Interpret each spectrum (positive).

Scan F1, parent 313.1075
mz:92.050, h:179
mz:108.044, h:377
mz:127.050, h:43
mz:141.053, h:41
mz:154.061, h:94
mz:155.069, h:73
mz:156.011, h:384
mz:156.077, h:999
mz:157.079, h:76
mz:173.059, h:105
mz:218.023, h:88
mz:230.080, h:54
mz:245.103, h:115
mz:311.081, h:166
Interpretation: Tentative composition C18H17O5+. A better scan would help confirm this. Much of the strong signal is not assigned to this ion. tR 241 s.

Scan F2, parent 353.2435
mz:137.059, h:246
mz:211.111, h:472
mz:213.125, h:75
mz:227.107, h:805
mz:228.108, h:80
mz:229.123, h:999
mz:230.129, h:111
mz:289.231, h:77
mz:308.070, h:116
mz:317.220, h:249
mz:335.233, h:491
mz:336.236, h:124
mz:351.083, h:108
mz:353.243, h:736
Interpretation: Tentative composition C19H33N2O4+. Much of the strong signal is not assigned to this ion. tR 241 s.

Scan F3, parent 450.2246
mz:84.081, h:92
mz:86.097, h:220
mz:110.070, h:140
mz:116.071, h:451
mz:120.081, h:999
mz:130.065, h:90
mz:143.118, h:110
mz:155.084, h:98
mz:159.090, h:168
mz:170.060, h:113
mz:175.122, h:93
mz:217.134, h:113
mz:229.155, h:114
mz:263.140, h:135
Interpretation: Tentative composition C22H32N3O7+. A better scan would help confirm this. tR 242 s.
Peaks:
217.134 = C13H17N2O+
175.122 = C11H15N2+
170.060 = C11H8NO+
159.090 = C10H11N2+
155.084 = C12H11+
143.118 = C7H15N2O+
130.065 = C9H8N+
120.081 = C8H10N+
116.071 = C5H10NO2+
110.070 = C5H8N3+
86.097 = C5H12N+
84.081 = C5H10N+

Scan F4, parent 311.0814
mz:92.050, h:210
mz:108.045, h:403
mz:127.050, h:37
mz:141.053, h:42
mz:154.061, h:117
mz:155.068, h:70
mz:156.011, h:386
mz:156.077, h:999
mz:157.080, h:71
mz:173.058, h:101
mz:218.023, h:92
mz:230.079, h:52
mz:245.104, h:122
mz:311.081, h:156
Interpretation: [M+H]+ of C12H14N4O4S, probably Sulfadimethoxine, COc1cc(NS(=O)(=O)c2ccc(N)cc2)nc(OC)n1. Class: Benzene and substituted derivatives. tR 242 s.
Peaks:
311.081 = precursor
245.104 = C12H13N4O2+ loss of H2O2S
218.023 = C6H8N3O4S+ from *S(=O)(=O)Nc1cc(OC)nc(OC)n1
156.077 = C6H10N3O2+ from *Nc1cc(OC)nc(OC)n1
156.011 = C6H6NO2S+ from *S(=O)(=O)c1ccc(N)cc1
154.061 = C6H8N3O2+ from *Nc1cc(OC)nc(OC)n1
141.053 = C7H9O3+ loss of C5H6N4OS
108.045 = C6H6NO+
92.050 = C6H6N+ from *c1ccc(N)cc1
Ranked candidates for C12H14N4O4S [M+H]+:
79% Sulfadimethoxine, COc1cc(NS(=O)(=O)c2ccc(N)cc2)nc(OC)n1
9% sulphamoprine, COc1cc(OC)nc(NS(=O)(=O)c2ccc(N)cc2)n1
5% Sulfadoxine, COc1ncnc(NS(=O)(=O)c2ccc(N)cc2)c1OC
7% something else

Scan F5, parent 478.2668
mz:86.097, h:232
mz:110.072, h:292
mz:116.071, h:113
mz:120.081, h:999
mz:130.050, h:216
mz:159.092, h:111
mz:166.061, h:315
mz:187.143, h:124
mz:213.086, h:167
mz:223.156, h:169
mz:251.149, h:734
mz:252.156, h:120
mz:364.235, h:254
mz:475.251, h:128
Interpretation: Tentative composition C23H41KN3O5+. This ion alone may not settle the call. tR 243 s.
Peaks:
251.149 = C12H24KN2O+
223.156 = C11H24KN2+
187.143 = C9H19N2O2+
159.092 = C10H11N2+
130.050 = C5H8NO3+
120.081 = C8H10N+
116.071 = C5H10NO2+
110.072 = C5H8N3+
86.097 = C5H12N+

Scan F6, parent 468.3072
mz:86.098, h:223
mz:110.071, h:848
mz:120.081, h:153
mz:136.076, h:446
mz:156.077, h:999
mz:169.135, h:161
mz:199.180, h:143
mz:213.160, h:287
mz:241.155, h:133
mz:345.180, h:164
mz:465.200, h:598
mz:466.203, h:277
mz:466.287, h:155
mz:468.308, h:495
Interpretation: Tentative composition C24H42N3O6+. tR 245 s.
Peaks:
468.308 = precursor
213.160 = C11H21N2O2+
199.180 = C11H23N2O+
169.135 = C9H17N2O+
156.077 = C6H10N3O2+
136.076 = C8H10NO+
120.081 = C8H10N+
110.071 = C5H8N3+
86.098 = C5H12N+

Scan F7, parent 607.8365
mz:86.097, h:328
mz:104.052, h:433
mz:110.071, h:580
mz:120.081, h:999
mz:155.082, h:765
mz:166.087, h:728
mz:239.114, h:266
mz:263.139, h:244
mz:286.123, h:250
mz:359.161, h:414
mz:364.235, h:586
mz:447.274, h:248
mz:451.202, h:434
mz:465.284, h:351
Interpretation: By mass alone: 86.097 C5H12N+. Often a marker: 86.097 (leucine or isoleucine immonium); isomers are possible. tR 247 s.

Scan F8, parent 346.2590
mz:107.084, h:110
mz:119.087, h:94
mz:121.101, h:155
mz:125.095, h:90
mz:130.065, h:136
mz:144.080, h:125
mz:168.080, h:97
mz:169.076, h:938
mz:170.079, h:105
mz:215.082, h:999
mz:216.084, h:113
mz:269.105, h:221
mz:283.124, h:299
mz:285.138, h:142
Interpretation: Tentative composition C18H36NO5+. A better scan would help confirm this. Much of the strong signal is not assigned to this ion. tR 248 s.

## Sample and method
Organism or sample type: Mus musculus
Mass spectrometer: maXis
Preparation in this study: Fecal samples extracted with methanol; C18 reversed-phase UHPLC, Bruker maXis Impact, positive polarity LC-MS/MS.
Extract: methanol
Method: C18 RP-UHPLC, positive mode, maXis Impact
Material: feces
Title: SEED Mouse Fecal
Tags: mouse, fecal, SEED
Accession: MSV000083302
